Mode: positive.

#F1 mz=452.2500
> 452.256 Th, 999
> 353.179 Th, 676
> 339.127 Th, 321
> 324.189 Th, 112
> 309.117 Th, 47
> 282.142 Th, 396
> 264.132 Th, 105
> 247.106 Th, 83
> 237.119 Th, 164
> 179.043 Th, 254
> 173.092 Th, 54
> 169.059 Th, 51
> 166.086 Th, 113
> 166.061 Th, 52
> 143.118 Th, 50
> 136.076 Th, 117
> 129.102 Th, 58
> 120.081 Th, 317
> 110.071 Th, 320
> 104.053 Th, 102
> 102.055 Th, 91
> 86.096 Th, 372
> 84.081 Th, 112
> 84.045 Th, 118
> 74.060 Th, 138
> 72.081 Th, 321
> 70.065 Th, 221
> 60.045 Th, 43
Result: Small ions: 173.092 C7H13N2O3+, 143.118 C7H15N2O+, 136.076 C8H10NO+, 120.081 C8H10N+, 110.071 C5H8N3+, 102.055 C4H8NO2+, 86.096 C5H12N+, 84.081 C5H10N+, 84.045 C4H6NO+, 74.060 C3H8NO+, 72.081 C4H10N+, 70.065 C4H8N+, 60.045 C2H6NO+. Often a marker: 136.076 (tyrosine immonium), 120.081 (phenylalanine immonium), 110.071 (histidine immonium); isomers are possible. RT = 83 s

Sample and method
Sample origin: Mus musculus
Acquired on: Q Exactive
Run details: method: reverse phase C18, positive ESI, Q Exactive; material: ileum; extract: methanol-water (1:1)
Dataset: ABX 3D Mouse Plates 1-16
